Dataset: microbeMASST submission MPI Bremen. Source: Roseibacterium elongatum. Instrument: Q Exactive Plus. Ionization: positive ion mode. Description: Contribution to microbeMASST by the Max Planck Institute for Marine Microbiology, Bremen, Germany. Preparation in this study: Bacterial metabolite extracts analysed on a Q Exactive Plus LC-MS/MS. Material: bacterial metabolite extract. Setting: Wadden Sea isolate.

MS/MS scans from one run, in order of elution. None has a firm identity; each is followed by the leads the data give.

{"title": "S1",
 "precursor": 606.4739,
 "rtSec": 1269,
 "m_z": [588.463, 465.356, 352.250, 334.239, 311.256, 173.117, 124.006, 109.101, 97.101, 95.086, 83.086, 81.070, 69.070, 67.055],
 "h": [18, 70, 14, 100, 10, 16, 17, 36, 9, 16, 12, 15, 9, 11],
 "label": ["C33H66NO5S+ (H2O lost)", "", "C17H38NO4S+", "C17H36NO3S+", "", "C9H17O3+", "C2H6NO3S+", "C8H13+", "C7H13+", "C7H11+", "C6H11+", "C6H9+", "C5H9+", "C5H7+"]}
Result: C33H68NO6S+; most likely C33H67NO6S as [M+H]+. No structure assigned. Class: Fatty Acyls.
Possible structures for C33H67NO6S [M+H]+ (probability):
  CC(C)CCCCCCCCCCCC(O)C(=O)NC(CS(=O)(=O)O)C(O)CCCCCCCCCCCC(C)C (in silico), p=0.07
  CCCCCCCCCCCCCCC(O)C(=O)NC(CS(=O)(=O)O)C(O)CCCCCCCCCCCCCC, p=0.04
  none of these, p=0.89

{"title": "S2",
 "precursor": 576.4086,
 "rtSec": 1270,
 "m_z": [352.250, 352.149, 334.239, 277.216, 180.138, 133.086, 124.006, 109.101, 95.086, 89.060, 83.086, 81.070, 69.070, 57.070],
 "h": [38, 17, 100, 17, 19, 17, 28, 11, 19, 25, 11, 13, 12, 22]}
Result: Tentative composition C30H58NO9+. This scan alone may not settle the call. Much of the strong signal is not assigned to this ion.

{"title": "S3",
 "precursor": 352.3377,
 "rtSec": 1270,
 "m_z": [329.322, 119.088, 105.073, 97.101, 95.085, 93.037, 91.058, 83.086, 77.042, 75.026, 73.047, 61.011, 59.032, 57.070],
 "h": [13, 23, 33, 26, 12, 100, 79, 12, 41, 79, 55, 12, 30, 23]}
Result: Low-mass fragments fit 97.101 C7H13+, 95.085 C7H11+, 83.086 C6H11+, 57.070 C4H9+. Formula: undetermined. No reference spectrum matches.

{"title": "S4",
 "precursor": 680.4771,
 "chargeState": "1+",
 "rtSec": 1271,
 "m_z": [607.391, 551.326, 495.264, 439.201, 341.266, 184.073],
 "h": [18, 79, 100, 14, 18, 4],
 "label": ["C38H56O4P+ (C4H11N lost)", "C34H48O4P+", "C30H40O4P+", "C26H32O4P+", "", "C5H15NO4P+"]}
Result: Tentatively Tris(2,4-di-tert-butylphenyl)phosphate, CC(C)(C)c1ccc(OP(=O)(Oc2ccc(C(C)(C)C)cc2C(C)(C)C)Oc2ccc(C(C)(C)C)cc2C(C)(C)C)c(C(C)(C)C)c1 (C42H63O4P, [M+NH4]+). Class: Organic phosphoric acids and derivatives.
Possible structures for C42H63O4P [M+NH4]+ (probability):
  Tris(2,4-di-tert-butylphenyl)phosphate, CC(C)(C)c1ccc(OP(=O)(Oc2ccc(C(C)(C)C)cc2C(C)(C)C)Oc2ccc(C(C)(C)C)cc2C(C)(C)C)c(C(C)(C)C)c1, p=0.62
  none of these, p=0.38

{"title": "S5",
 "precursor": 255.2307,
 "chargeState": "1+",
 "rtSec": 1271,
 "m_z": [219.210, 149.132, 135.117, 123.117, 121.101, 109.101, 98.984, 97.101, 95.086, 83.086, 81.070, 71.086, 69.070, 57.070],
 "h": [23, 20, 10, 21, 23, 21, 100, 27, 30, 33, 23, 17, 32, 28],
 "label": ["C16H27+ (2 H2O lost)", "", "C10H15+", "", "C9H13+", "C8H13+", "", "C7H13+", "C7H11+", "C6H11+", "C6H9+", "C5H11+", "C5H9+", "C4H9+"]}
Result: Ion formula C16H31O2+; adduct and structure open.

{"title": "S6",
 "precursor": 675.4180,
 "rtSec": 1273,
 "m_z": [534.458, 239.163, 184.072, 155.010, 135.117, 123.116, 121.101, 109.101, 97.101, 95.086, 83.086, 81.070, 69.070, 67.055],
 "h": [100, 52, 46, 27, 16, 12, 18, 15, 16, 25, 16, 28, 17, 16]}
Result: Low-mass fragments fit 135.117 C10H15+, 121.101 C9H13+, 109.101 C8H13+, 97.101 C7H13+, 95.086 C7H11+, 83.086 C6H11+, 81.070 C6H9+, 69.070 C5H9+, 67.055 C5H7+. Formula: undetermined. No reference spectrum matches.

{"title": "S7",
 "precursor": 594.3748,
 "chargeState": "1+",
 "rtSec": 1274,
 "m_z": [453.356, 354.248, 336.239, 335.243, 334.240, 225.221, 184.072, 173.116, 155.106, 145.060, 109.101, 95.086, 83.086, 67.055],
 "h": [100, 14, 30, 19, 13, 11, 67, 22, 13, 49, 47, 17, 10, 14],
 "label": ["C27H49O5+", "", "C16H34NO6+", "C17H35O6+", "", "C15H29O+", "C5H15NO4P+", "C9H17O3+", "C9H15O2+", "", "C8H13+", "C7H11+", "C6H11+", "C5H7+"]}
Result: Tentative composition C29H57NO9P+. Class: Glycerophospholipids.

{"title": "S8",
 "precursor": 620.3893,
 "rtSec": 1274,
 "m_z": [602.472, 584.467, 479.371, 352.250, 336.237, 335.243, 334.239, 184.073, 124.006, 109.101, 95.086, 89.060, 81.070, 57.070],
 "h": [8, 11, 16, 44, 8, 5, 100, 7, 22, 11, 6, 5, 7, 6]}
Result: Ion formula C31H59NO9P+; adduct and structure open. This scan alone may not settle the call.

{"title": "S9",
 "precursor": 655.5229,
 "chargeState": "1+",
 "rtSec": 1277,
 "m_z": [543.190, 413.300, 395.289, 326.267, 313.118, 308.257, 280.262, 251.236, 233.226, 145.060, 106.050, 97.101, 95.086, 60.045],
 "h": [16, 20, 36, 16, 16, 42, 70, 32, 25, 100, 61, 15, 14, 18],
 "label": ["", "C22H41N2O5+", "C22H39N2O4+", "", "", "C19H34NO2+", "C18H34NO+", "C17H31O+", "C17H29+", "C5H9N2O3+", "C3H8NO3+", "C7H13+", "C7H11+", "C2H6NO+"]}
Result: C37H71N2O7+; most likely C37H70N2O7 as [M+H]+. No structure assigned.
Possible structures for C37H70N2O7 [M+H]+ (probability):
  CC(C)CCCCCCCCCCCC(=O)OC(CCCCCCCCCCCC(C)C)CC(=O)NCC(=O)NC(CO)C(=O)O, p=0.30
  NAGlySer 15:0/17:0, CCCCCCCCCCCCCCC(=O)OC(CCCCCCCC)CCCCCCCC(=O)NCC(=O)NC(CO)C(=O)O, p=0.03
  none of these, p=0.67

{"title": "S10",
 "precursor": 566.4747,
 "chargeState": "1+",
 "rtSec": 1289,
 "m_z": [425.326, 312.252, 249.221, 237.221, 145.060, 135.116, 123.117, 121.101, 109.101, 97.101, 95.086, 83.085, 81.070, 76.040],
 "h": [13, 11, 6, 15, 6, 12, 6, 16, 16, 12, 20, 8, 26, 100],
 "label": ["C25H45O5+", "C18H34NO3+", "C17H29O+", "C16H29O+", "", "C10H15+", "", "C9H13+", "C8H13+", "C7H13+", "C7H11+", "C6H11+", "C6H9+", "C2H6NO2+"]}
Result: [M+H]+ of C34H63NO5; a weak lead is CCCCCC=CCCCCCCCC(=O)OC(CCCCCCCC)CCCCCCCC(=O)NCC(=O)O or something close to it. Class: Carboxylic acids and derivatives.
Possible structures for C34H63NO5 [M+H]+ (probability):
  CC(C)CCCCCCCC=CCCC(=O)OC(CCCCCCCCCCCC(C)C)CC(=O)NCC(=O)O, p=0.21
  CCCCCC=CCCCCCCCC(=O)OC(CCCCCCCC)CCCCCCCC(=O)NCC(=O)O, p=0.07
  2-[8-[(Z)-hexadec-9-enoyl]oxyhexadecanoylamino]acetic acid, CCCCCCC=CCCCCCCCC(=O)OC(CCCCCCCC)CCCCCCC(=O)NCC(=O)O, p=0.03
  none of these, p=0.69

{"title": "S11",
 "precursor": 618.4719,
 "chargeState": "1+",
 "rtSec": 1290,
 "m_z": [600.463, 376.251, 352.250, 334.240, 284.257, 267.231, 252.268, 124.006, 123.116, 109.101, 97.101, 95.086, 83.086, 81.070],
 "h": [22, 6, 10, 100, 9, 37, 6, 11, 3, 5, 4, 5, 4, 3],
 "label": ["C34H66NO5S+ (H2O lost)", "C19H38NO4S+", "C17H38NO4S+", "C17H36NO3S+", "C17H34NO2+", "C17H31O2+", "C17H34N+", "C2H6NO3S+", "", "C8H13+", "", "C7H11+", "", ""]}
Result: C34H68NO6S+; most likely C34H67NO6S as [M+H]+. No structure assigned. Class: Fatty Acyls.
Possible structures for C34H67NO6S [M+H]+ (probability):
  CC(C)CCCCCCCCCCCC(=O)CC(=O)NC(CS(=O)(=O)O)C(O)CCCCCCCCCCCC(C)C (in silico), p=0.10
  none of these, p=0.90

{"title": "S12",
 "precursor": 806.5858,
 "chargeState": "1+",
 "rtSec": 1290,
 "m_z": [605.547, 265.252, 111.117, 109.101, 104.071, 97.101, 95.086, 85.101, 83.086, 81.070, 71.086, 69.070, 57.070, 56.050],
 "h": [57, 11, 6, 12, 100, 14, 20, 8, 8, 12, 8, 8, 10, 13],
 "label": ["C39H73O4+", "C18H33O+", "C8H15+", "C8H13+", "C4H10NO2+", "C7H13+", "C7H11+", "C6H13+", "C6H11+", "C6H9+", "C5H11+", "C5H9+", "C4H9+", "C3H6N+"]}
Result: A weak lead: PS 37:0, C43H84NO10P, [M+H]+.

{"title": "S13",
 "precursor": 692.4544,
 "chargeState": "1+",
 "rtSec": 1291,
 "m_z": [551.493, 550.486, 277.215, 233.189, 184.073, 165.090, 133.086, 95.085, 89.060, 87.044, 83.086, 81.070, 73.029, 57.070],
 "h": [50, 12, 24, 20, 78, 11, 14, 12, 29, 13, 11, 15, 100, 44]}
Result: Low-mass fragments fit 133.086 C6H13O3+, 95.085 C7H11+, 89.060 C4H9O2+, 87.044 C4H7O2+, 83.086 C6H11+, 81.070 C6H9+, 73.029 C3H5O2+, 57.070 C4H9+. Formula: undetermined. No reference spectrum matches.

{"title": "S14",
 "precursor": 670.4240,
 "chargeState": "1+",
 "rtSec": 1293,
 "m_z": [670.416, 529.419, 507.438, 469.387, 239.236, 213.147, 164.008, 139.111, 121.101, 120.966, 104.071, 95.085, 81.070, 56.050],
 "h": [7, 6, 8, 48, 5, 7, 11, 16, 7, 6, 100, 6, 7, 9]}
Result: Low-mass fragments fit 139.111 C9H15O+, 121.101 C9H13+, 104.071 C4H10NO2+, 95.085 C7H11+, 81.070 C6H9+. Tentative formulas, best first: C34H60N3O10+ (86% of fragment height). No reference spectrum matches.

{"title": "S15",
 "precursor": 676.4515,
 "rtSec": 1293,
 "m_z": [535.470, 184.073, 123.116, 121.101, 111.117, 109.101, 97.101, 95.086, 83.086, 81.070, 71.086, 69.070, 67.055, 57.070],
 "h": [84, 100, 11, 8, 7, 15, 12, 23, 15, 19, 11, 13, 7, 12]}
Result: Low-mass fragments fit 121.101 C9H13+, 111.117 C8H15+, 109.101 C8H13+, 97.101 C7H13+, 95.086 C7H11+, 83.086 C6H11+, 81.070 C6H9+, 71.086 C5H11+, 69.070 C5H9+, 67.055 C5H7+, 57.070 C4H9+. Formula: undetermined. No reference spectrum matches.

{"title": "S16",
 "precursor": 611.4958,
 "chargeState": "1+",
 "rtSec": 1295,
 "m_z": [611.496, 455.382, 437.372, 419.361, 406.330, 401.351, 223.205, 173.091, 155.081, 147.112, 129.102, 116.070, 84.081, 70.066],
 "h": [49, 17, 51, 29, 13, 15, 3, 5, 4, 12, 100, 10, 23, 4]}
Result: Tentative formulas, best first: C35H67N2O6+ (97% of fragment height). Assuming C35H67N2O6+: fragment formulas: 455.382 C26H51N2O4+, 437.372 C26H49N2O3+, 419.361 C26H47N2O2+, 406.330 C25H44NO3+, 173.091 C7H13N2O3+, 155.081 C7H11N2O2+, 147.112 C6H15N2O2+, 129.102 C6H13N2O+, 116.070 C5H10NO2+, 84.081 C5H10N+. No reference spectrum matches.

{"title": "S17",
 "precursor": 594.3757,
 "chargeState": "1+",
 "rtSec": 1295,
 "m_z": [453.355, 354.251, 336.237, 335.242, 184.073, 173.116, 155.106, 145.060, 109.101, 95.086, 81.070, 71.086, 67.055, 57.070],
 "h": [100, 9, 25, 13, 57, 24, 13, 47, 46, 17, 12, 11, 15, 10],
 "label": ["C27H49O5+", "", "C16H34NO6+", "C17H35O6+", "C5H15NO4P+", "C9H17O3+", "C9H15O2+", "", "C8H13+", "C7H11+", "C6H9+", "C5H11+", "C5H7+", "C4H9+"]}
Result: Tentative composition C29H57NO9P+. Class: Glycerophospholipids.

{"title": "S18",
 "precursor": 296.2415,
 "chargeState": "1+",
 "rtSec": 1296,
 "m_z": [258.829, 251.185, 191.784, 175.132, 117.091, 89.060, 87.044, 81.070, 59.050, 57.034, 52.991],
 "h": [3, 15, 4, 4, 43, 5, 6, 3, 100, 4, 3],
 "label": ["", "C12H27O5+ (C2H7N lost)", "", "", "C6H13O2+", "C4H9O2+", "C4H7O2+", "", "C3H7O+", "C3H5O+", ""]}
Result: C14H34NO5+; most likely C14H30O5 as [M+NH4]+. No structure assigned.
Possible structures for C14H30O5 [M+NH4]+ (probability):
  CCOCC(C)OCC(C)OCC(C)OCC(C)O, p=0.27
  2-[2-[2-(2-ethoxypropoxy)propoxy]propoxy]propan-1-ol, CCOC(C)COC(C)COC(C)COC(C)CO, p=0.08
  CCOCCCOCCCOCCCOCCCO (in silico), p=0.03
  none of these, p=0.62

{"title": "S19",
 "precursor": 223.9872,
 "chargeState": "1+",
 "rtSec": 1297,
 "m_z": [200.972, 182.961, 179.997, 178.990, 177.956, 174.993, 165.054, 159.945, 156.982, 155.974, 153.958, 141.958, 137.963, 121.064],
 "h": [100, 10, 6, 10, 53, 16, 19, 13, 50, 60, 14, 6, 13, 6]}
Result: Reads as inorganic or metal-containing ion.

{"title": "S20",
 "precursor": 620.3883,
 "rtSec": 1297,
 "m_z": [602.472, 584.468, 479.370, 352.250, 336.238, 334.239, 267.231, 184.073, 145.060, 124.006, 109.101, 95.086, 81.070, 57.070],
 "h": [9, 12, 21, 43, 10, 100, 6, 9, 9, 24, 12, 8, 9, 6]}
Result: Ion formula C31H59NO9P+; adduct and structure open. This scan alone may not settle the call.

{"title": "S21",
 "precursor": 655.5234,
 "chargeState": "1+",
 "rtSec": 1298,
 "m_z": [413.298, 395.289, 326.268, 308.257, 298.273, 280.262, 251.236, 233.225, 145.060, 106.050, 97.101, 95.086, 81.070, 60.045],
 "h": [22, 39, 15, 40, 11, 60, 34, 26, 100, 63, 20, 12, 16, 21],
 "label": ["", "C22H39N2O4+", "C19H36NO3+", "C19H34NO2+", "C18H36NO2+", "C18H34NO+", "C17H31O+", "C17H29+", "C5H9N2O3+", "C3H8NO3+", "C7H13+", "C7H11+", "C6H9+", "C2H6NO+"]}
Result: C37H71N2O7+; most likely C37H70N2O7 as [M+H]+. No structure assigned.
Possible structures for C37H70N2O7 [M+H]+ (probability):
  CC(C)CCCCCCCCCCCC(=O)OC(CCCCCCCCCCCC(C)C)CC(=O)NCC(=O)NC(CO)C(=O)O, p=0.30
  NAGlySer 15:0/17:0, CCCCCCCCCCCCCCC(=O)OC(CCCCCCCC)CCCCCCCC(=O)NCC(=O)NC(CO)C(=O)O, p=0.03
  none of these, p=0.67

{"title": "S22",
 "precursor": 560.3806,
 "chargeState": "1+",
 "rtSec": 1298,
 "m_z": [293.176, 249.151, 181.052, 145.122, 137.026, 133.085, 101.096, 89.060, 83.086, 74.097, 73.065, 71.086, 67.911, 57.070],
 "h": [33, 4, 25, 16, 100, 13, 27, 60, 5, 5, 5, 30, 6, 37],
 "label": ["", "", "", "C8H17O2+", "C4H9O3S+", "C6H13O3+", "C6H13O+", "C4H9O2+", "C6H11+", "", "C4H9O+", "C5H11+", "", "C4H9+"]}
Result: C26H58NO9S+; most likely C26H54O9S as [M+NH4]+. No structure assigned.

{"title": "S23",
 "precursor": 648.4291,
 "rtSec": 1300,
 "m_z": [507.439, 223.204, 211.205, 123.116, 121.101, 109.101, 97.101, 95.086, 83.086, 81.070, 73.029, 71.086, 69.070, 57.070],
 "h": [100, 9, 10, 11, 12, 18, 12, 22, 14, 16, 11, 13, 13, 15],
 "label": ["C32H59O4+", "C15H27O+", "C14H27O+", "", "C9H13+", "C8H13+", "C7H13+", "C7H11+", "C6H11+", "C6H9+", "C3H5O2+", "C5H11+", "C5H9+", "C4H9+"]}
Result: C33H62NO11+; most likely C33H58O11 as [M+NH4]+. No structure assigned. Class: Benzene and substituted derivatives. This scan alone may not settle the call.
Possible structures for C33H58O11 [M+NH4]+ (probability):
  CC(C)(C)CC(C)(C)c1ccc(OCCOCCOCCOCCOCCOCCOCCOCCOCCOC=O)cc1 (in silico), p=0.13
  none of these, p=0.87

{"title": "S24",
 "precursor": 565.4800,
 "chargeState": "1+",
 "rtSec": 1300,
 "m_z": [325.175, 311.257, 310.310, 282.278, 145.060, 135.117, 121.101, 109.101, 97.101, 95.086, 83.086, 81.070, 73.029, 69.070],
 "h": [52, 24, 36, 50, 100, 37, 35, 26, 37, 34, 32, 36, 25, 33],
 "label": ["", "C19H35O3+", "", "", "", "C10H15+", "C9H13+", "C8H13+", "C7H13+", "C7H11+", "C6H11+", "C6H9+", "C3H5O2+", "C5H9+"]}
Result: Ion formula C35H65O5+; adduct and structure open. Class: Glycerolipids.

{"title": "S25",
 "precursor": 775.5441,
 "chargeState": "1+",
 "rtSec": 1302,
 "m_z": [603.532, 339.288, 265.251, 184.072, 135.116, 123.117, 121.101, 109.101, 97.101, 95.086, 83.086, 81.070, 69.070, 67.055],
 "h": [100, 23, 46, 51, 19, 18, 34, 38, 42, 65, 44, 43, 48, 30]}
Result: Low-mass fragments fit 135.116 C10H15+, 121.101 C9H13+, 109.101 C8H13+, 97.101 C7H13+, 95.086 C7H11+, 83.086 C6H11+, 81.070 C6H9+, 69.070 C5H9+, 67.055 C5H7+. Formula: undetermined. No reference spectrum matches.

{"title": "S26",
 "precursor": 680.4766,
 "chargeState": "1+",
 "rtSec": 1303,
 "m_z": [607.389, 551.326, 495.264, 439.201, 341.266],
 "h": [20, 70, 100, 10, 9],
 "label": ["C38H56O4P+ (C4H11N lost)", "C34H48O4P+", "C30H40O4P+", "C26H32O4P+", ""]}
Result: Tentatively Tris(2,4-di-tert-butylphenyl)phosphate, CC(C)(C)c1ccc(OP(=O)(Oc2ccc(C(C)(C)C)cc2C(C)(C)C)Oc2ccc(C(C)(C)C)cc2C(C)(C)C)c(C(C)(C)C)c1 (C42H63O4P, [M+NH4]+). Class: Organic phosphoric acids and derivatives.
Possible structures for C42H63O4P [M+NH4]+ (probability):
  Tris(2,4-di-tert-butylphenyl)phosphate, CC(C)(C)c1ccc(OP(=O)(Oc2ccc(C(C)(C)C)cc2C(C)(C)C)Oc2ccc(C(C)(C)C)cc2C(C)(C)C)c(C(C)(C)C)c1, p=0.62
  none of these, p=0.38

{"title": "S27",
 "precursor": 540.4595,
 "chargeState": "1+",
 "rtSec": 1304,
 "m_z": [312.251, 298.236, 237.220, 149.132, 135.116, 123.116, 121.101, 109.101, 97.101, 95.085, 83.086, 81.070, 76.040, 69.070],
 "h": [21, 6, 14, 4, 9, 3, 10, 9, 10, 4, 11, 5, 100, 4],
 "label": ["", "", "C16H29O+", "", "C10H15+", "", "C9H13+", "C8H13+", "C7H13+", "", "C6H11+", "C6H9+", "C2H6NO2+", "C5H9+"]}
Result: [M+H]+ of C32H61NO5; a weak lead is CC(C)CCCCCCCCCCCC(=O)OC(CCCCCCCCCC(C)C)CC(=O)NCC(=O)O or something close to it. Class: Carboxylic acids and derivatives.
Possible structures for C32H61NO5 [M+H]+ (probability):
  CC(C)CCCCCCCCCCCC(=O)OC(CCCCCCCCCC(C)C)CC(=O)NCC(=O)O, p=0.14
  2-(8-pentadecanoyloxypentadecanoylamino)acetic acid, CCCCCCCCCCCCCCC(=O)OC(CCCCCCC)CCCCCCC(=O)NCC(=O)O, p=0.08
  2-(8-tetradecanoyloxyhexadecanoylamino)acetic acid, CCCCCCCCCCCCCC(=O)OC(CCCCCCCC)CCCCCCC(=O)NCC(=O)O, p=0.05
  CC(C)CCCCCCCCCCC(=O)OC(CCCCCCCCCCC(C)C)CC(=O)NCC(=O)O, p=0.04
  none of these, p=0.69

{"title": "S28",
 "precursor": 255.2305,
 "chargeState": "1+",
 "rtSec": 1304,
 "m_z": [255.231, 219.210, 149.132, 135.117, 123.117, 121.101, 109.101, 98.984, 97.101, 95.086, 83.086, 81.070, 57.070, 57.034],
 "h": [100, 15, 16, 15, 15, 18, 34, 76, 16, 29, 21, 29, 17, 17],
 "label": ["C16H31O2+ precursor", "C16H27+ (2 H2O lost)", "", "C10H15+", "", "C9H13+", "C8H13+", "", "C7H13+", "C7H11+", "C6H11+", "C6H9+", "C4H9+", "C3H5O+"]}
Result: Ion formula C16H31O2+; adduct and structure open.

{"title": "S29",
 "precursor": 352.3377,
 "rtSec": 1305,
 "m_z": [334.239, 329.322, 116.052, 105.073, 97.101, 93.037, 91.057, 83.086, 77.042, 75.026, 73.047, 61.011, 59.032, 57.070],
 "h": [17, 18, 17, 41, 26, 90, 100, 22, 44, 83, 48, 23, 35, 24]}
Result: Low-mass fragments fit 97.101 C7H13+, 83.086 C6H11+, 57.070 C4H9+. Formula: undetermined. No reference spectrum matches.
